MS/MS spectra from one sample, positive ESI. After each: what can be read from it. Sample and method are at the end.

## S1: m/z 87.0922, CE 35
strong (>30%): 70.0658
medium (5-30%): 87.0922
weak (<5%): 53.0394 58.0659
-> Ion C4H11N2+, likely [M+H]+ of C4H10N2; structure open. RT = 22.9 min.
Annotated peaks: 87.0922 = precursor; 70.0658 = C4H8N+ (NH3 lost)

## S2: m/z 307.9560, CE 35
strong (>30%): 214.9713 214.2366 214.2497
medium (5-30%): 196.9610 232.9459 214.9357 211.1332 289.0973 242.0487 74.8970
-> Reads as inorganic or metal-containing ion. A better scan would help confirm this. RT = 22.7 min

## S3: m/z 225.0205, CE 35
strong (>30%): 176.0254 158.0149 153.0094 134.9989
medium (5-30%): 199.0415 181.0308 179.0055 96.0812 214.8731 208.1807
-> Losses from the precursor: CO2 to 181.0308. RT = 23.0 min

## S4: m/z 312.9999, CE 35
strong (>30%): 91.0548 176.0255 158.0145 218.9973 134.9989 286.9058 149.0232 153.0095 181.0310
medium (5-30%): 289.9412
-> By mass alone: 149.0232 C8H5O3+, 91.0548 C7H7+. RT = 22.4 min

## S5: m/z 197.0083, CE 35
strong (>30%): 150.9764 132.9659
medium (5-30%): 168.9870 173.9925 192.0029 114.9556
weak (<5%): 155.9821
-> Reads as inorganic or metal-containing ion. RT = 23.3 min

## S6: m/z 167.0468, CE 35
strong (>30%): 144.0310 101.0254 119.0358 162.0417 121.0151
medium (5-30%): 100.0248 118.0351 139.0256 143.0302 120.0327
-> Not annotated. RT = 22.8 min

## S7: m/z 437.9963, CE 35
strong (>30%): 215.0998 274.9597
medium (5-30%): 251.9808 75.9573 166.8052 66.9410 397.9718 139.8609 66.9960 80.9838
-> Reads as inorganic or metal-containing ion. RT = 22.6 min

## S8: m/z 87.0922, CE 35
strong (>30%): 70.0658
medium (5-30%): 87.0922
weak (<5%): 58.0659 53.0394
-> Ion C4H11N2+, likely [M+H]+ of C4H10N2; structure open. RT = 22.5 min.
Annotated peaks: 87.0922 = precursor; 70.0658 = C4H8N+ (NH3 lost)
Candidates for C4H10N2 [M+H]+, with the chance of each: 2-methylprop-1-ene-1,1-diamine, CC(C)=C(N)N (0.11); 1-imino-2-methylpropan-2-amine, CC(C)(N)C=N (0.04); but-3-ene-1,1-diamine, C=CCC(N)N (0.04); 2-(methylideneamino)propan-2-amine, C=NC(C)(C)N (0.04); pyrrolidin-3-amine, NC1CCNC1 (0.03); none of these (0.74)

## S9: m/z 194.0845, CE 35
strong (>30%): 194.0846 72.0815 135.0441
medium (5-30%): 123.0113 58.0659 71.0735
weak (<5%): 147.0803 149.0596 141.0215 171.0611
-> Tentative composition C7H16NO3S+. RT = 22.7 min.
Annotated peaks: 194.0846 = precursor; 123.0113 = C3H7O3S+ (C4H9N lost); 72.0815 = C4H10N+ (C3H6O3S lost); 58.0659 = C3H8N+ (C4H8O3S lost)

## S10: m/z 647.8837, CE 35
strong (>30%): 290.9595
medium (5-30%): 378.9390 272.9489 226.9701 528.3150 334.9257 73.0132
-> Reads as inorganic or metal-containing ion. RT = 23.2 min

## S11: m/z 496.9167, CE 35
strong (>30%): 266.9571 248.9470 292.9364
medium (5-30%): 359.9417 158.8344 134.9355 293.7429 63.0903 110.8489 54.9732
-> Reads as inorganic or metal-containing ion. RT = 22.8 min

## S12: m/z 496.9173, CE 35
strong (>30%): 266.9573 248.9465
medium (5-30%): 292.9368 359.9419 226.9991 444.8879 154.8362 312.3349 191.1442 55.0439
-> Reads as inorganic or metal-containing ion. RT = 23.3 min

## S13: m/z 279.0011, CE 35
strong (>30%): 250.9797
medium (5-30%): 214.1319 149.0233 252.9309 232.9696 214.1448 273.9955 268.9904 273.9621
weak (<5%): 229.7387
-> Reads as inorganic or metal-containing ion. RT = 22.9 min

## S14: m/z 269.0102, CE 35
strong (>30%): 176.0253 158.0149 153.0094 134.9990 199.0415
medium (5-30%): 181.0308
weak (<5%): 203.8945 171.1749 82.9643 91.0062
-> Reads as metal adduct ion. RT = 23.1 min

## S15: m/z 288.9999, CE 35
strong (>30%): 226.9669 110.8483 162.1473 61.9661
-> Reads as inorganic or metal-containing ion. RT = 23.1 min

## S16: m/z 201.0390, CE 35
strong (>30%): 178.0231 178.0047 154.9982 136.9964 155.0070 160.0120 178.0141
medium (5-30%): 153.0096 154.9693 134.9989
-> Losses from the precursor: C2H6O to 154.9982. RT = 23.2 min

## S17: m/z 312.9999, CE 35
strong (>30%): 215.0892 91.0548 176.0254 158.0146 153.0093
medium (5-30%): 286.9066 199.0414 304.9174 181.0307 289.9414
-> By mass alone: 91.0548 C7H7+. RT = 22.8 min

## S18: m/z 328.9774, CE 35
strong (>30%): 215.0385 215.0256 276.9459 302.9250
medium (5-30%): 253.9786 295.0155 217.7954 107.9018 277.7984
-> Reads as inorganic or metal-containing ion. A better scan would help confirm this. RT = 22.7 min

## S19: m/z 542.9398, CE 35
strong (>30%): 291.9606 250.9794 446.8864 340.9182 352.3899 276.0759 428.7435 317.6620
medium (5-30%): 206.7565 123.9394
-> Reads as inorganic or metal-containing ion. RT = 22.9 min

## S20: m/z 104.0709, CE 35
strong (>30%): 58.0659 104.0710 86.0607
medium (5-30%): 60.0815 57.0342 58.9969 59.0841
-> Tentatively 3-aminoisobutanoic acid, CC(CN)C(=O)O or a related isomer (C4H9NO2, [M+H]+). RT = 22.8 min.
Annotated peaks: 104.0710 = precursor; 86.0607 = C4H8NO+ (H2O lost); 60.0815 = C3H10N+ (CO2 lost); 58.0659 = C3H8N+ (CH2O2 lost); 57.0342 = C3H5O+ (CH5NO lost)
Candidates for C4H9NO2 [M+H]+, with the chance of each: 3-aminoisobutanoic acid, CC(CN)C(=O)O (0.35); none of these (0.65)

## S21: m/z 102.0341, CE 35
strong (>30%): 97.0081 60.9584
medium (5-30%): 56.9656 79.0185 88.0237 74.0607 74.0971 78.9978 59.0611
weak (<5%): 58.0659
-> Unknown. The spectrum may be mixed. RT = 22.4 min

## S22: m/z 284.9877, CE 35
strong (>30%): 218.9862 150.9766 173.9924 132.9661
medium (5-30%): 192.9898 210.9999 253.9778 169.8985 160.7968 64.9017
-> Reads as inorganic or metal-containing ion. RT = 23.1 min

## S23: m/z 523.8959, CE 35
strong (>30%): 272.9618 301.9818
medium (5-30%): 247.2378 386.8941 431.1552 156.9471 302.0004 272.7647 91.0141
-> Reads as inorganic or metal-containing ion. RT = 23.3 min

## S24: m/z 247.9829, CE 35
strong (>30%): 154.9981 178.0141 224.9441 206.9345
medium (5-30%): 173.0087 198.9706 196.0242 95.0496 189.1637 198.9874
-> By mass alone: 173.0087 C6H5O6+. RT = 22.5 min

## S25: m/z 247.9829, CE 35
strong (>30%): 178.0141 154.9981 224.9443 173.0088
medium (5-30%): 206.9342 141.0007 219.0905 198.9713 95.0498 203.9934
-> By mass alone: 173.0088 C6H5O6+. RT = 23.0 min

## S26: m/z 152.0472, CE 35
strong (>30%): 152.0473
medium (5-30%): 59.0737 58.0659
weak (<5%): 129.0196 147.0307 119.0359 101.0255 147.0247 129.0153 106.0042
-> Ion C6H11KNO+, likely [M+K]+ of C6H11NO; structure open. Another ion of the same compound would help confirm this. RT = 23.2 min.
Annotated peaks: 152.0473 = precursor; 58.0659 = C3H8N+ (C3H3KO lost)

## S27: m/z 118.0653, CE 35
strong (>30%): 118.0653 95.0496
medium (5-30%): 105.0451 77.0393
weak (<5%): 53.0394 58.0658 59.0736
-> Tentative composition C8H8N+. RT = 23.3 min

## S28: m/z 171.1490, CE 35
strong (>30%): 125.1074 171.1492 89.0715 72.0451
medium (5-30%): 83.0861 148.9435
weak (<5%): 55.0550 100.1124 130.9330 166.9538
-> Ion C9H19N2O+, likely [M+H]+ of C9H18N2O; structure open. A better scan would help confirm this. RT = 22.6 min.
Annotated peaks: 171.1492 = precursor; 125.1074 = C7H13N2+ (C2H6O lost); 89.0715 = C3H9N2O+ (C6H10 lost); 83.0861 = C6H11+ (C3H8N2O lost); 72.0451 = C3H6NO+ (C6H13N lost)
Candidates for C9H18N2O [M+H]+, with the chance of each: 3-Cyclohexyl-1,1-dimethylurea, CN(C)C(=O)NC1CCCCC1 (0.14); none of these (0.86)

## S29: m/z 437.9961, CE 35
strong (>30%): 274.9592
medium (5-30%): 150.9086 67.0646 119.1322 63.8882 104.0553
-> Reads as inorganic or metal-containing ion. RT = 23.2 min

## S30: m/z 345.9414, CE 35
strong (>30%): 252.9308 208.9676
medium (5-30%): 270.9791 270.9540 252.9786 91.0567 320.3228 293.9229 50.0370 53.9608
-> Reads as inorganic or metal-containing ion. RT = 22.9 min

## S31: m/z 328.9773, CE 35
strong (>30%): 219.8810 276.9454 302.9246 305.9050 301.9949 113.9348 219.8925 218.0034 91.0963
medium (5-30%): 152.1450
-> Reads as inorganic or metal-containing ion. RT = 23.1 min

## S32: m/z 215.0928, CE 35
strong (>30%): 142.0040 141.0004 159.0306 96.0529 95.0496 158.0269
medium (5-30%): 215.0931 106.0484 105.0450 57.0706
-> Losses from the precursor: C4H8 to 159.0306. By mass alone: 105.0450 C6H5N2+, 95.0496 C6H7O+. RT = 22.7 min

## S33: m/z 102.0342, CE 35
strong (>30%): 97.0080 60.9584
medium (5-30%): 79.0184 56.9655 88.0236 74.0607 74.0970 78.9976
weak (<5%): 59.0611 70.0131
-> Not annotated. The spectrum may be mixed. RT = 22.9 min

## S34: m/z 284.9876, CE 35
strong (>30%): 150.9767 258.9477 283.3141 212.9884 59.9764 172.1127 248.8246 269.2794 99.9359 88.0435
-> Reads as inorganic or metal-containing ion. RT = 22.4 min

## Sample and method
MS platform: Q Exactive
Run details: treatment: 13C7,15N-labelled homarine; latitude and longitude as deposited: 48.15 N, 123.01 W; setting: Puget Sound seawater, 8 m depth, summer; method: HILIC positive mode DDA; time: 96 hours; material: marine particulate matter on filter; dose: 90 nM
Project: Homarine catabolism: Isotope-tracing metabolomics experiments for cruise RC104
